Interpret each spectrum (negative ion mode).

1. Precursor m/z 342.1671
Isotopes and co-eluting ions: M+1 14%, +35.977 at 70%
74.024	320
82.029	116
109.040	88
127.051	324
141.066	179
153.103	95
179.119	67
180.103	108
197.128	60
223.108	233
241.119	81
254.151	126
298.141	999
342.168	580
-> Ion C15H24N3O6-, likely [M-H]- of C15H25N3O6; structure open. Elutes at 133 s. Energy setting: 57.
Peak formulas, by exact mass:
- m/z 74.024 C2H4NO2-
- m/z 82.029 C4H4NO-
- m/z 109.040 C5H5N2O-
- m/z 127.051 C5H7N2O2-
- m/z 141.066 C6H9N2O2-
- m/z 153.103 C8H13N2O-
- m/z 179.119 C10H15N2O-
- m/z 180.103 C10H14NO2-
- m/z 197.128 C10H17N2O2-
- m/z 223.108 C11H15N2O3-
- m/z 241.119 C11H17N2O4-
- m/z 342.168 C15H24N3O6- precursor
Structure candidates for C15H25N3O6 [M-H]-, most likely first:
- CC(C)CC(NC(=O)C1CCC(=O)N1)C(=O)NC(C(=O)O)C(C)O (in silico), p=0.06
- CCC(C)C(NC(=O)C1CCC(=O)N1)C(=O)NC(C(=O)O)C(C)O (in silico), p=0.05
- none of these, p=0.89

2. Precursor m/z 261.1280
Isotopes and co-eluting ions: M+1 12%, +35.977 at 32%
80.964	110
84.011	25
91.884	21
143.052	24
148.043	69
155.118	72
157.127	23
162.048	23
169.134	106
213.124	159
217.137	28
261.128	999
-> Tentatively Leu-met, CSCCC(NC(=O)C(N)CC(C)C)C(=O)O or a related isomer (C11H22N2O3S, [M-H]-). Class: Carboxylic acids and derivatives. Elutes at 133 s. Energy setting: 57.
Peak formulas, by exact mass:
- m/z 80.964 HO3S-
- m/z 143.052 C7H11OS-
- m/z 148.043 C5H10NO2S-
- m/z 155.118 C8H15N2O-
- m/z 169.134 C9H17N2O- loss of C2H4O2S
- m/z 213.124 C10H17N2O3- loss of CH4S
- m/z 217.137 C10H21N2OS- loss of CO2
- m/z 261.128 C11H21N2O3S- precursor
Structure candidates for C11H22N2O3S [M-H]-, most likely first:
- H-Ile-Met-OH, CCC(C)C(N)C(=O)NC(CCSC)C(=O)O, p=0.18
- Leu-met, CSCCC(NC(=O)C(N)CC(C)C)C(=O)O, p=0.18
- none of these, p=0.64

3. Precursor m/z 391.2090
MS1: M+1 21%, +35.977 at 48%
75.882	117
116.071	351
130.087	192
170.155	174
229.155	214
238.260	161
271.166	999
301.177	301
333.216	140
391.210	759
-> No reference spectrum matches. No confident formula. Neutral losses: C6H10O5 to 229.155. Elutes at 134 s. Energy setting: 57.

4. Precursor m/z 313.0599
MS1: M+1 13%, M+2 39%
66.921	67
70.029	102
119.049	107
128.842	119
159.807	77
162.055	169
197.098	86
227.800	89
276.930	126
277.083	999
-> Ion C13H14ClN2O5-, likely [M+Cl]- of C13H14N2O5; structure open. Class: Carboxylic acids and derivatives. Another ion of the same compound would help confirm this. Elutes at 134 s. Energy setting: 57.
Peak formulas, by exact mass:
- m/z 70.029 C3H4NO-
- m/z 119.049 C8H7O-
- m/z 162.055 C9H8NO2-
- m/z 277.083 C13H13N2O5- loss of HCl

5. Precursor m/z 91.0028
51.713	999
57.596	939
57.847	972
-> Reads as inorganic or metal-containing ion. A better scan would help confirm this. Elutes at 134 s. Energy setting: 57.

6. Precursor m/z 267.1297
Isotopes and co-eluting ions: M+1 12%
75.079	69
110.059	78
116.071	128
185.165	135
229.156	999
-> Ion C11H22ClN2O3-, likely [M+Cl]- of C11H22N2O3; structure open. What was isolated is the M+2 isotope of that ion. Elutes at 134 s. Energy setting: 57.

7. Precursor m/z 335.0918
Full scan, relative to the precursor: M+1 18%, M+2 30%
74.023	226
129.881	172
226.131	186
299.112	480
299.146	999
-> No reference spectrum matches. No confident formula. Neutral losses: HCl to 299.112. Elutes at 135 s. Energy setting: 57.

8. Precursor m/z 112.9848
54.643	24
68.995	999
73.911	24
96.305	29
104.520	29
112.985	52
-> [M-H]- of C2HF3O2, probably Trifluoroacetic acid, O=C(O)C(F)(F)F. Class: Carboxylic acids and derivatives. A better scan would help confirm this. Elutes at 135 s. Energy setting: 57.
Peak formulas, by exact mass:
- m/z 68.995 CF3- loss of CO2
- m/z 112.985 C2F3O2- precursor
Structure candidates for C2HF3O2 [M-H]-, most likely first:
- Trifluoroacetic acid, O=C(O)C(F)(F)F, p=0.77
- none of these, p=0.23

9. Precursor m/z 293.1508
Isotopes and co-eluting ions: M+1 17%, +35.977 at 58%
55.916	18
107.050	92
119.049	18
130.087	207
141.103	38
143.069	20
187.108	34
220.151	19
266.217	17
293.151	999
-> Tentatively H-Tyr-Leu-OH, CC(C)CC(NC(=O)C(N)Cc1ccc(O)cc1)C(=O)O or a related isomer (C15H22N2O4, [M-H]-). Class: Carboxylic acids and derivatives. Elutes at 135 s. Energy setting: 57.
Peak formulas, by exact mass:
- m/z 107.050 C7H7O-
- m/z 119.049 C8H7O-
- m/z 130.087 C6H12NO2-
- m/z 141.103 C7H13N2O-
- m/z 187.108 C8H15N2O3-
- m/z 293.151 C15H21N2O4- precursor
Structure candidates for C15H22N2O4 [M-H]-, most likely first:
- H-Tyr-Leu-OH, CC(C)CC(NC(=O)C(N)Cc1ccc(O)cc1)C(=O)O, p=0.53
- H-Tyr-Ile-OH, CCC(C)C(NC(=O)C(N)Cc1ccc(O)cc1)C(=O)O, p=0.34
- none of these, p=0.13

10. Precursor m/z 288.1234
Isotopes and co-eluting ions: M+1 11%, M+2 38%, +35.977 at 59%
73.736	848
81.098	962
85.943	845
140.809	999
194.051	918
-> The ion is C11H19ClN5O2-. Another ion of the same compound would help confirm this. Much of the strong signal is not assigned to this ion. Elutes at 135 s. Energy setting: 57.

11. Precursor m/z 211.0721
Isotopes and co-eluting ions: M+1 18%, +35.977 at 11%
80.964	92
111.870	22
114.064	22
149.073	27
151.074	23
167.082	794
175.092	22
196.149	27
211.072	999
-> Ion C9H11N2O4-, likely [M-H]- of C9H12N2O4; structure open. A better scan would help confirm this. Elutes at 135 s. Energy setting: 57.
Peak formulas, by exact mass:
- m/z 167.082 C8H11N2O2- loss of CO2
- m/z 211.072 C9H11N2O4- precursor

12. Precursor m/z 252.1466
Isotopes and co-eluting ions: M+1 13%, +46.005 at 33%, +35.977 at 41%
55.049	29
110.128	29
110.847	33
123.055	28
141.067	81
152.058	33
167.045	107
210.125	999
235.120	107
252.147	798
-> Tentatively Verpacamide A, NC(N)=NCCCC1NC(=O)C2CCCN2C1=O or a related isomer (C11H19N5O2, [M-H]-). Class: Carboxylic acids and derivatives. Elutes at 136 s. Energy setting: 57.
Peak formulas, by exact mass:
- m/z 141.067 C6H9N2O2-
- m/z 210.125 C10H16N3O2- loss of CH2N2
- m/z 235.120 C11H15N4O2- loss of NH3
- m/z 252.147 C11H18N5O2- precursor
Structure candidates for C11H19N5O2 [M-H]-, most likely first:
- Verpacamide A, NC(N)=NCCCC1NC(=O)C2CCCN2C1=O, p=0.61
- none of these, p=0.39

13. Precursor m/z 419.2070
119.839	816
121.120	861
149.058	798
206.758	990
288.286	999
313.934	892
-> The ion is C18H32ClN4O5-. Another ion of the same compound would help confirm this. Much of the strong signal is not assigned to this ion. Elutes at 137 s. Energy setting: 57.

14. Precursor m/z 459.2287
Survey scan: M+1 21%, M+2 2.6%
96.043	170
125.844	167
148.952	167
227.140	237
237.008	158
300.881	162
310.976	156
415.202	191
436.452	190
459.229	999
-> The ion is C20H35N4O6S-. A better scan would help confirm this. Elutes at 137 s. Energy setting: 57.

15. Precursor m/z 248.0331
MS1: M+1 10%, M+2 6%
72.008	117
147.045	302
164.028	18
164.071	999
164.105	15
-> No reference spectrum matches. Candidate ion formulas, none certain: C9H11ClNO5- (score 0.20, explains 88%). Elutes at 137 s. Energy setting: 57.

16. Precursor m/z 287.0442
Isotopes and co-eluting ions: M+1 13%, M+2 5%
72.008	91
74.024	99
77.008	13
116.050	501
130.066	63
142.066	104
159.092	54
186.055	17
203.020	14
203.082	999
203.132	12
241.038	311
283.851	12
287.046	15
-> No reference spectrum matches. Candidate ion formulas, none certain: C11H12ClN2O5- (score 0.37, explains 90%). Neutral losses: CH2O2 to 241.038. Elutes at 137 s. Energy setting: 57.

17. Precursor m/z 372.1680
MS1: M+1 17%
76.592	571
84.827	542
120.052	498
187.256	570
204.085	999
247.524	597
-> Best ion formula, uncertain: C15H28ClN3NaO4-. Another ion of the same compound would help confirm this. Much of the strong signal is not assigned to this ion. Elutes at 138 s. Energy setting: 57.

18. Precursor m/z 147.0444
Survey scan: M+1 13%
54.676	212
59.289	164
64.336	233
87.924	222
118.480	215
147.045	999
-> The ion is C9H7O2-. Possibly formed in the source. Much of the strong signal is not assigned to this ion. Elutes at 138 s. Energy setting: 57.

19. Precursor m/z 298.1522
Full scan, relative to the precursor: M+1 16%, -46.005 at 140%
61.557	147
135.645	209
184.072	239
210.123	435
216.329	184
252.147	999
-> The ion is C12H20N5O4-. Class: Carboxylic acids and derivatives. Another ion of the same compound would help confirm this. Elutes at 138 s. Energy setting: 57.
Peak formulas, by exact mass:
- m/z 184.072 C7H10N3O3-
- m/z 210.123 C10H16N3O2- loss of C2H4N2O2
- m/z 252.147 C11H18N5O2- loss of CH2O2

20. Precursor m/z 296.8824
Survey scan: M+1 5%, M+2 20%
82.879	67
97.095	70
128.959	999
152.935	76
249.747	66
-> Reads as inorganic or metal-containing ion. Elutes at 139 s. Energy setting: 57.

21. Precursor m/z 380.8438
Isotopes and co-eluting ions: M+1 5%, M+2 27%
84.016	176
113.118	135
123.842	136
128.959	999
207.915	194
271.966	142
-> Reads as inorganic or metal-containing ion. Elutes at 139 s. Energy setting: 57.

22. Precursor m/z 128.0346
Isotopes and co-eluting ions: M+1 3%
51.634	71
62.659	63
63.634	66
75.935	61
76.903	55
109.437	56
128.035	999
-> Best ion formula, uncertain: C5H6NO3-. Possibly formed in the source. Elutes at 140 s. Energy setting: 57.

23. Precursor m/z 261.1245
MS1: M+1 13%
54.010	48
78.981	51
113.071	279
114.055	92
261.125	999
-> Best ion formula, uncertain: C14H17N2O3-. Elutes at 140 s. Energy setting: 57.
Peak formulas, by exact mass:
- m/z 113.071 C5H9N2O-
- m/z 114.055 C5H8NO2-
- m/z 261.125 C14H17N2O3- precursor

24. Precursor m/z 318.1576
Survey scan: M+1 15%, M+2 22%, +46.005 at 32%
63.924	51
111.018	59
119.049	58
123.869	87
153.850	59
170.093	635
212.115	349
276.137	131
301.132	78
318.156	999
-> Likely N=C(N)NCCCC1NC(=O)C(Cc2ccc(O)cc2)NC1=O or a close isomer (C15H21N5O3, [M-H]-). Elutes at 141 s. Energy setting: 57.
Peak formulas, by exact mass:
- m/z 111.018 C4H3N2O2-
- m/z 119.049 C8H7O-
- m/z 170.093 C7H12N3O2-
- m/z 318.156 C15H20N5O3- precursor
Structure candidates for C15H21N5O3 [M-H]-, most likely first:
- N=C(N)NCCCC1NC(=O)C(Cc2ccc(O)cc2)NC1=O, p=0.77
- none of these, p=0.23

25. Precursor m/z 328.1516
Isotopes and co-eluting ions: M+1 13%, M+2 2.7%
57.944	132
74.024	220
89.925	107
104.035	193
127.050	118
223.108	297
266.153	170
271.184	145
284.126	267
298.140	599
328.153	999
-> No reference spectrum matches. Candidate ion formulas, none certain: C14H22N3O6- (score 0.56, explains 68%); C12H27NO7P- (score 0.38, explains 69%). The first would be C14H23N3O6 as [M-H]-. If C14H22N3O6-: fragment formulas: 298.140 C13H20N3O5-, 223.108 C11H15N2O3-, 127.050 C5H7N2O2-, 104.035 C3H6NO3-, 74.024 C2H4NO2-. Neutral losses: CH2O to 298.140. Elutes at 141 s. Energy setting: 57.

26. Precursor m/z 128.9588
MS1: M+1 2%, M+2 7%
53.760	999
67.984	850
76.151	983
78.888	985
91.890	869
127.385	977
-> Best ion formula, uncertain: C3HN2S2-. Much of the strong signal is not assigned to this ion. Elutes at 141 s. Energy setting: 57.

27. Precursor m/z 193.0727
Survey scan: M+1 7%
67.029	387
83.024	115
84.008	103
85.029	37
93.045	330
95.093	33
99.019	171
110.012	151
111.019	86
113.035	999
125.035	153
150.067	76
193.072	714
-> Tentatively Cyclo(-Gly-His), O=C1CNC(=O)C(Cc2cnc[nH]2)N1 or a related isomer (C8H10N4O2, [M-H]-). Elutes at 142 s. Energy setting: 57.
Peak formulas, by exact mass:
- m/z 67.029 C3H3N2-
- m/z 83.024 C3H3N2O-
- m/z 84.008 C3H2NO2-
- m/z 93.045 C5H5N2-
- m/z 99.019 C3H3N2O2- loss of C5H6N2
- m/z 111.019 C4H3N2O2- loss of C4H6N2
- m/z 113.035 C4H5N2O2- loss of C4H4N2
- m/z 125.035 C5H5N2O2- loss of C3H4N2
- m/z 150.067 C7H8N3O- loss of HNCO
- m/z 193.072 C8H9N4O2- precursor
Structure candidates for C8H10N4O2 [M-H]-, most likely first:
- Cyclo(-Gly-His), O=C1CNC(=O)C(Cc2cnc[nH]2)N1, p=0.65
- none of these, p=0.35

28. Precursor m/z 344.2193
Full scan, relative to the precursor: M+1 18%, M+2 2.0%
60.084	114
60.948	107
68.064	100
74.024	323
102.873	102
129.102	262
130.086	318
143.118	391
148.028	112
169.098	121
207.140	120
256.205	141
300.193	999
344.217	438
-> Ion C16H30N3O5-, likely [M-H]- of C16H31N3O5; structure open. Elutes at 142 s. Energy setting: 57.

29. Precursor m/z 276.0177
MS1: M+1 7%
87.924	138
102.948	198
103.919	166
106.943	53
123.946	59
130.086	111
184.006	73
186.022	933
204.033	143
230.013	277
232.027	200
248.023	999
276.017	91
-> Best ion formula, uncertain: C9H10NO7S-. Elutes at 142 s. Energy setting: 57.
Peak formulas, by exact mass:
- m/z 184.006 C7H6NO3S- loss of C2H4O4
- m/z 186.022 C7H8NO3S- loss of C2H2O4
- m/z 204.033 C7H10NO4S- loss of C2O3
- m/z 230.013 C8H8NO5S- loss of CH2O2
- m/z 232.027 C8H10NO5S- loss of CO2
- m/z 248.023 C8H10NO6S- loss of CO
- m/z 276.017 C9H10NO7S- precursor

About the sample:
Instrument: Thermo Q Exactive HF hybrid Orbitrap
Preparation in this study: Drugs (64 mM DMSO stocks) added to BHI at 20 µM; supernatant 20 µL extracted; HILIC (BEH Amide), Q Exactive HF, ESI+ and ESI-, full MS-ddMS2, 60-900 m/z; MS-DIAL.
Run type: pooled QC
Run details: chromatography: HILIC; ACQUITY UPLC BEH Amide (150 x 2.1mm,1.7um); factor: Pool; material: Media; sample source: bacterial growth media
Study: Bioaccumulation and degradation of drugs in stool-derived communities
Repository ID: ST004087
